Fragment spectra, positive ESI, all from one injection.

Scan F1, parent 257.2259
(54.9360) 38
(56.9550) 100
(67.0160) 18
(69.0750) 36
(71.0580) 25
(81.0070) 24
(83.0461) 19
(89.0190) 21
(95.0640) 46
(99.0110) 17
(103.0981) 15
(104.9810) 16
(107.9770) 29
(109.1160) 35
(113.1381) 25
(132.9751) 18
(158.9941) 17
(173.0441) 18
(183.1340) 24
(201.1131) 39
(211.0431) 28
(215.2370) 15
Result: No confident match or formula. tR 32.8 min.

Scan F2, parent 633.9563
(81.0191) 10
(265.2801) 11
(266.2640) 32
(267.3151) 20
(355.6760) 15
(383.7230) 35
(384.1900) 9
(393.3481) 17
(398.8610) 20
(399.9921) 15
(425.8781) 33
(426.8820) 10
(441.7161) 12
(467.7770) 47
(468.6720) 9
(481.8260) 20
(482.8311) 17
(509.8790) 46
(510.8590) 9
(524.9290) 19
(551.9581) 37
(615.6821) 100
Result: No confident match or formula. tR 32.8 min.

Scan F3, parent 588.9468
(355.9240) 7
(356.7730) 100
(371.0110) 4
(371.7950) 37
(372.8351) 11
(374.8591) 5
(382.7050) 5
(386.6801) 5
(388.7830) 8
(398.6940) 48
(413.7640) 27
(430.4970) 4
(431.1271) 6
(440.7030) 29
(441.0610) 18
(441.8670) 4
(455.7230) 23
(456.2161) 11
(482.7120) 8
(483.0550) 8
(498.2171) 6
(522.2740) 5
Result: Reads as inorganic or metal-containing ion. Estimated probability 0.65. tR 32.8 min.

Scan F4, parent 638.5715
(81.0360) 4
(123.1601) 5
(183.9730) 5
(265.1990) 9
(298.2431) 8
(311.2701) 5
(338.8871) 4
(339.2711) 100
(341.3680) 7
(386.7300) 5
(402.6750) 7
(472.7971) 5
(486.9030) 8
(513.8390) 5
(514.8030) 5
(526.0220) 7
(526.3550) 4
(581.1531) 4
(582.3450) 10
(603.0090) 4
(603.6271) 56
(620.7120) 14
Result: Best ion formula, uncertain: C39H76NO5+. This scan alone may not settle the call. tR 32.8 min.

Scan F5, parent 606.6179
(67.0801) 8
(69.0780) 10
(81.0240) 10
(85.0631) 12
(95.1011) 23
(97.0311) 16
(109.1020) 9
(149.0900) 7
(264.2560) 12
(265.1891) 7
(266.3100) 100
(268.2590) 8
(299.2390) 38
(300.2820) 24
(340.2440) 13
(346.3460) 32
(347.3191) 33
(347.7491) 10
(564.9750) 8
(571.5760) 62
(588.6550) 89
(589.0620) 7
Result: The ion is C40H80NO2+. This scan alone may not settle the call. tR 32.8 min.

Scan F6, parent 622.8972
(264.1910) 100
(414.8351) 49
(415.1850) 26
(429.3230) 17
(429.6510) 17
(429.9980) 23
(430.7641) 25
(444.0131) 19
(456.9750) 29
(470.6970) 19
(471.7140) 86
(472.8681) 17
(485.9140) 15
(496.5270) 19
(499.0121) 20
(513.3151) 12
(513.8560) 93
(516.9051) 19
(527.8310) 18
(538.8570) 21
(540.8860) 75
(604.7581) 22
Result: Reads as inorganic or metal-containing ion. Estimated probability 0.65. tR 32.8 min.

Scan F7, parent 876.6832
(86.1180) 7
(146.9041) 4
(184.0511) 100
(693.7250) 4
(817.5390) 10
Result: A weak lead: PC O-42:3, C50H96NO7P, [M+Na]+. Another ion of the same compound would help confirm this. Estimated probability 0.62. tR 32.8 min.

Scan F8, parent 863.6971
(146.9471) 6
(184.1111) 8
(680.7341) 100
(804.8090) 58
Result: The ion is C49H97N2NaO6P+. Another ion of the same compound would help confirm this. tR 32.8 min.

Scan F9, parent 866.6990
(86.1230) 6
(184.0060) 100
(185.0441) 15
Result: Best ion formula, uncertain: C51H97NO7P+. This scan alone may not settle the call. Estimated probability 0.73. tR 32.9 min.

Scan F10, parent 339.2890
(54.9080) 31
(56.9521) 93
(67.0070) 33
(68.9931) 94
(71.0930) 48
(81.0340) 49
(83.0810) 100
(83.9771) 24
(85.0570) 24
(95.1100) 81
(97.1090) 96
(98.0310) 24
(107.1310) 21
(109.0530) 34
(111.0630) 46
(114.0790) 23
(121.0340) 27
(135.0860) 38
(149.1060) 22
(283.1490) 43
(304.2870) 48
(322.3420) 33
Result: Best ion formula, uncertain: C21H39O3+. Possibly formed in the source. Some main peaks are unassigned, so the spectrum may be mixed. tR 32.9 min.

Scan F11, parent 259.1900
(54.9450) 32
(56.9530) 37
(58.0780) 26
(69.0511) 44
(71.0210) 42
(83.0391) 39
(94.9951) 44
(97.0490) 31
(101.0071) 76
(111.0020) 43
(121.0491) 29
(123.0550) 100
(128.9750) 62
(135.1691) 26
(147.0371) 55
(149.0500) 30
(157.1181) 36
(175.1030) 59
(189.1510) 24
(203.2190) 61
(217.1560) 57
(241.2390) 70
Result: Unassigned. tR 32.9 min.

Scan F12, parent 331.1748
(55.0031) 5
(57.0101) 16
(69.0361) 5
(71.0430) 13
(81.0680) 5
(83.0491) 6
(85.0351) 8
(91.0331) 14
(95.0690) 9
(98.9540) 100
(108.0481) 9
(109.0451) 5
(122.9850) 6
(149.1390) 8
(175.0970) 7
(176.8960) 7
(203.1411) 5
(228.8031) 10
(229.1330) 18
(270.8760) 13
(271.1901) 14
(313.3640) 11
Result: Unassigned. tR 32.9 min.

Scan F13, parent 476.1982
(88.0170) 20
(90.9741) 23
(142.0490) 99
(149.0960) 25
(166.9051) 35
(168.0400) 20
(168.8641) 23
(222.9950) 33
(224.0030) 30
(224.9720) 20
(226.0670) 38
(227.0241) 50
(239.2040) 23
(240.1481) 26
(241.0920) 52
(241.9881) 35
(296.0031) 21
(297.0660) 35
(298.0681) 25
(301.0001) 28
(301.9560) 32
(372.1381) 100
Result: Unassigned. tR 32.9 min.

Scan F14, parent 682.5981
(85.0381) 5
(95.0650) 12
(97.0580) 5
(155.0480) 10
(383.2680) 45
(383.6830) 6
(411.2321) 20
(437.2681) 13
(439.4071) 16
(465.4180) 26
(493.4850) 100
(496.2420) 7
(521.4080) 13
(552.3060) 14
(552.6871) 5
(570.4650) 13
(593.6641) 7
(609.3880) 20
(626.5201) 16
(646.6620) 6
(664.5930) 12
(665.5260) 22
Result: Best ion formula, uncertain: C41H80NO6+. tR 32.9 min.

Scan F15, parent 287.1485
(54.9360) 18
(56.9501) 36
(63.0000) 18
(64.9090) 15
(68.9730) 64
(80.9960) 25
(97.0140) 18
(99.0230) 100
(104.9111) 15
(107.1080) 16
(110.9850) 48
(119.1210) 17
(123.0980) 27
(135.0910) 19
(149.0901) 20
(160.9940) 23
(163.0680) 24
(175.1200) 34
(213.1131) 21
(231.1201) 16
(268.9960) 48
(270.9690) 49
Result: No confident match or formula. tR 32.9 min.

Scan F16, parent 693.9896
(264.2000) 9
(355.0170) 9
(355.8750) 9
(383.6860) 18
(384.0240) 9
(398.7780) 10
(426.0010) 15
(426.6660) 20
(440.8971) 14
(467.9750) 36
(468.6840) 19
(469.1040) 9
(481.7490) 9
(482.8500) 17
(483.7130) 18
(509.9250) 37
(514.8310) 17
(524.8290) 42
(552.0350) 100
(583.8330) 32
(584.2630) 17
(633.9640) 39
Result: Reads as inorganic or metal-containing ion. Estimated probability 0.65. tR 32.9 min.

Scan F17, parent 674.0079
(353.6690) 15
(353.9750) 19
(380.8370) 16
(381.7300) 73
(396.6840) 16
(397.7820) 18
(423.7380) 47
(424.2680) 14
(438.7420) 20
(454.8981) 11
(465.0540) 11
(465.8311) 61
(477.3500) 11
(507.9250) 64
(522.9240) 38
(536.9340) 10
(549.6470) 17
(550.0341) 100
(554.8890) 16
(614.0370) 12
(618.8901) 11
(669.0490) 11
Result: Reads as inorganic or metal-containing ion. Estimated probability 0.65. tR 32.9 min.

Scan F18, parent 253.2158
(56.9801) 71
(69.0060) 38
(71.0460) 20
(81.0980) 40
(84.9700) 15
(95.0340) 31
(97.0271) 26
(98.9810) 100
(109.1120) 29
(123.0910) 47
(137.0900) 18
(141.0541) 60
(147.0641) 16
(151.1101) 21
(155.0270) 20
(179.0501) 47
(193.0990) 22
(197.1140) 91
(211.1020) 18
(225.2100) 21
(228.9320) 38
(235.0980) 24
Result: No confident match or formula. tR 32.9 min.

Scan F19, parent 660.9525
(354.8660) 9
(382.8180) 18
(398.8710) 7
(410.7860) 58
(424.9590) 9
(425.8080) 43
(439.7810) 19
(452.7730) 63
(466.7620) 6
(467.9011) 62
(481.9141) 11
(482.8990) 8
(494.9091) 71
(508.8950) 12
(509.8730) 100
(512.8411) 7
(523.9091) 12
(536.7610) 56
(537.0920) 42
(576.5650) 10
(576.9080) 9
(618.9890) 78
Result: Reads as inorganic or metal-containing ion. Estimated probability 0.65. tR 32.9 min.

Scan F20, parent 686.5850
(81.0300) 6
(95.0310) 11
(109.1160) 7
(183.9221) 9
(227.9690) 8
(239.1041) 6 C11H20KO3+
(256.8970) 6
(299.2461) 11
(360.9881) 17
(391.8820) 6
(399.1641) 14
(413.1460) 10
(426.3430) 6
(428.9350) 7
(465.4110) 8
(496.9630) 7
(523.4720) 18
(537.4220) 8
(571.5780) 100 C40H75O+ (loss of C2H6KNO2)
(651.7061) 12
(665.1880) 6
(668.5180) 7
Result: A weak lead: Cer 42:2;O2, C42H81NO3, [M+K]+. Another ion of the same compound would help confirm this. Estimated probability 0.64. tR 32.9 min.

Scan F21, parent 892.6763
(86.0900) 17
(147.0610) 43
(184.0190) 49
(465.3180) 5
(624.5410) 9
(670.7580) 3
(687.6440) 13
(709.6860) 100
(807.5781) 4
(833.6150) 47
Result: The ion is C50H96NNaO8P+. This scan alone may not settle the call. tR 32.9 min.

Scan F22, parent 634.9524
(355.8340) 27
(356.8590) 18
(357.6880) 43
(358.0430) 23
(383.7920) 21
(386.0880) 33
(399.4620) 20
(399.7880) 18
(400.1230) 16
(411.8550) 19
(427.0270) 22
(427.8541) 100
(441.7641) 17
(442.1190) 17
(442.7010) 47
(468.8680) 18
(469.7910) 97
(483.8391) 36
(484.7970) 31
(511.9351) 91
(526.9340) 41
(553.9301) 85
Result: Reads as inorganic or metal-containing ion. Estimated probability 0.65. tR 32.9 min.

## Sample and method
Sample origin: Homo sapiens
MS platform: Orbitrap Eclipse
Sample: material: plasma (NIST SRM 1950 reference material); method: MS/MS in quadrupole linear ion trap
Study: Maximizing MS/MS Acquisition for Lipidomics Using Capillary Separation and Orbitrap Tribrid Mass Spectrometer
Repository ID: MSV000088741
